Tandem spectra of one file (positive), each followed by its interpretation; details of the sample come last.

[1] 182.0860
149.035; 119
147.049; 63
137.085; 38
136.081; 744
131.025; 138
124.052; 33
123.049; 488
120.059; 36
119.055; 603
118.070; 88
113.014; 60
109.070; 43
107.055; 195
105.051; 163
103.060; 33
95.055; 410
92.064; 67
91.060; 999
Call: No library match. No confident formula. Losses from the precursor: CH2O2 to 136.081, C2H5NO2 to 107.055. RT 26 s.

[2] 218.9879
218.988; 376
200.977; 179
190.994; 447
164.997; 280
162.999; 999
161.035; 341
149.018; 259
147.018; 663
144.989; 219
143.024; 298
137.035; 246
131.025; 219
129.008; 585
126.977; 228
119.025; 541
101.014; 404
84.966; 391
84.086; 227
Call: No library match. No confident formula. Losses from the precursor: H2O to 200.977, CO to 190.994. RT 21 s.

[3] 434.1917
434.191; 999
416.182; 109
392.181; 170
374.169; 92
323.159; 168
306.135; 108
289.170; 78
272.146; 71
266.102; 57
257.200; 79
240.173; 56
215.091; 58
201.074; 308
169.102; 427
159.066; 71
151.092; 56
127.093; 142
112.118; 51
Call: Likely formula C17H31N5O4S2 ([M+H]+, ion C17H32N5O4S2+). Confidence 0.82. RT 37 s.
Peak formulas, by exact mass: 151.092 C5H15N2OS+; 159.066 C7H11O4+; 169.102 C13H13+; 201.074 C13H13S+; 240.173 C12H22N3O2+ (loss of C5H10N2O2S2); 266.102 C9H20N3O2S2+ (loss of C8H12N2O2); 289.170 C12H25N4O2S+ (loss of C5H7NO2S); 306.135 C12H24N3O2S2+ (loss of C5H8N2O2); 323.159 C12H27N4O2S2+ (loss of C5H5NO2); 374.169 C15H28N5O2S2+ (loss of C2H4O2); 392.181 C15H30N5O3S2+ (loss of C2H2O); 416.182 C17H30N5O3S2+ (loss of H2O); 434.191 C17H32N5O4S2+ (precursor)

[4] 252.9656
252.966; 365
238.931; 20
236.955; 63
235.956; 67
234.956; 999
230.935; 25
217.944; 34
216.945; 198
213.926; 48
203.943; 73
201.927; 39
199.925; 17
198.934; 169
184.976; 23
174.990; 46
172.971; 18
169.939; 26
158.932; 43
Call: Reads as inorganic or metal-containing ion. Confidence 0.80. RT 1 s.

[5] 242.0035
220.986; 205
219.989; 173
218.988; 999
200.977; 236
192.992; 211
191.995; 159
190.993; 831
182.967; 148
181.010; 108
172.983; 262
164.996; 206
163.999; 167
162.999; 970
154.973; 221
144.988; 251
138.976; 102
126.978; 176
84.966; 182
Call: Reads as inorganic or metal-containing ion. Confidence 0.80. RT 19 s.

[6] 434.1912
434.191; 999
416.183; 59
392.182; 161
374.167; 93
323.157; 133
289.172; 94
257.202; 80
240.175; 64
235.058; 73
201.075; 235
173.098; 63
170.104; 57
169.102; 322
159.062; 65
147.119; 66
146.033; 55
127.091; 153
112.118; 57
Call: Likely formula C17H31N5O4S2 ([M+H]+, ion C17H32N5O4S2+). A better scan would help confirm this. Confidence 0.79. RT 31 s.
Peak formulas, by exact mass: 169.102 C13H13+; 173.098 C12H13O+; 201.075 C13H13S+; 289.172 C12H25N4O2S+ (loss of C5H7NO2S); 374.167 C15H28N5O2S2+ (loss of C2H4O2); 392.182 C15H30N5O3S2+ (loss of C2H2O); 416.183 C17H30N5O3S2+ (loss of H2O); 434.191 C17H32N5O4S2+ (precursor)

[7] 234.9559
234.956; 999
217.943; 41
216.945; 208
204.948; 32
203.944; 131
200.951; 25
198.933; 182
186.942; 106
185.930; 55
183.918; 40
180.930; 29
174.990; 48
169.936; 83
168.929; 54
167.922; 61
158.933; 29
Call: Reads as inorganic or metal-containing ion. Confidence 0.80. RT 1 s.

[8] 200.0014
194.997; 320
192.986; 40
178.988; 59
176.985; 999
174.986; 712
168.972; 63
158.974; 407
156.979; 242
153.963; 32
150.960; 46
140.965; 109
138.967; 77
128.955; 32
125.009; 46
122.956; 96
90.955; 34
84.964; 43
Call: Reads as inorganic or metal-containing ion. Confidence 0.80. RT 3 s.

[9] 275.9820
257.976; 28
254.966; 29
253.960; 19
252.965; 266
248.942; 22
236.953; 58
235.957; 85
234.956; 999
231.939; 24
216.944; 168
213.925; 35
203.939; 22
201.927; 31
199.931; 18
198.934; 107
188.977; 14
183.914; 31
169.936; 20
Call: Reads as inorganic or metal-containing ion. Confidence 0.80. RT 11 s.

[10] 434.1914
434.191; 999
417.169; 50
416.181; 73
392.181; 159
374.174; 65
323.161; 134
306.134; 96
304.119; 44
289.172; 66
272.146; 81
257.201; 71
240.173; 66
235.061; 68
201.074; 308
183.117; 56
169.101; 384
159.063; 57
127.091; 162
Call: Likely formula C17H31N5O4S2 ([M+H]+, ion C17H32N5O4S2+). A better scan would help confirm this. Confidence 0.81. RT 39 s.
Peak formulas, by exact mass: 169.101 C13H13+; 183.117 C14H15+; 201.074 C13H13S+; 289.172 C12H25N4O2S+ (loss of C5H7NO2S); 304.119 C12H22N3O2S2+ (loss of C5H10N2O2); 306.134 C12H24N3O2S2+ (loss of C5H8N2O2); 323.161 C12H27N4O2S2+ (loss of C5H5NO2); 392.181 C15H30N5O3S2+ (loss of C2H2O); 416.181 C17H30N5O3S2+ (loss of H2O); 417.169 C17H29N4O4S2+ (loss of NH3); 434.191 C17H32N5O4S2+ (precursor)

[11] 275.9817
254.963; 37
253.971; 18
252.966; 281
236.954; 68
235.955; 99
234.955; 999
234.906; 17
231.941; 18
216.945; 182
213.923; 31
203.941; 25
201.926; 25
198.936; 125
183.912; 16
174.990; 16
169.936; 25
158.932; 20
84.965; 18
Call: Reads as inorganic or metal-containing ion. Confidence 0.80. RT 5 s.

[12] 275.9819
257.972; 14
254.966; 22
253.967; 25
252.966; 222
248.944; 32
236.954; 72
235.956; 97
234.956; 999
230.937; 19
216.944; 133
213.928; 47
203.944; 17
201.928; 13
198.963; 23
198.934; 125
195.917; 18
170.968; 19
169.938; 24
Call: Reads as inorganic or metal-containing ion. Confidence 0.80. RT 8 s.

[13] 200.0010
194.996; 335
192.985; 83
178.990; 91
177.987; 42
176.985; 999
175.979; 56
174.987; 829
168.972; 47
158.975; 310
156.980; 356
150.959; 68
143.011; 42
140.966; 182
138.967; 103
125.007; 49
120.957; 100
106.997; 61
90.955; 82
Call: Reads as inorganic or metal-containing ion. Confidence 0.80. RT 6 s.

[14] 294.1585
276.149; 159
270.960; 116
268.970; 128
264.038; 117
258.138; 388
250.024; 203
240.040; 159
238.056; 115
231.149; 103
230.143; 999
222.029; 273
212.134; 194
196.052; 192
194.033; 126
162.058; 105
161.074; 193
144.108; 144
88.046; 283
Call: Ion formula probably C12H24NO7+. A better scan would help confirm this. Some main peaks are unassigned, so the spectrum may be mixed. RT 31 s.

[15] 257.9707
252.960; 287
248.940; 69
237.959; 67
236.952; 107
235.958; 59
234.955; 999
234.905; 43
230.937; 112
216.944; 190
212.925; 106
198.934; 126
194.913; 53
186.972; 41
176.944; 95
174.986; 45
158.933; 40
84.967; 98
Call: Reads as inorganic or metal-containing ion. Confidence 0.80. RT 4 s.

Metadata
Species: Mus musculus
MS platform: impact
Sample metadata: health: healthy; material: feces; method: LC-MS C18 positive ESI, maXis Impact; time: day 35 post-infection; extract: 50% methanol; latitude and longitude as deposited: 32.84 N, 117.26 W; infection phase: post; treatment: uninfected control
Accession: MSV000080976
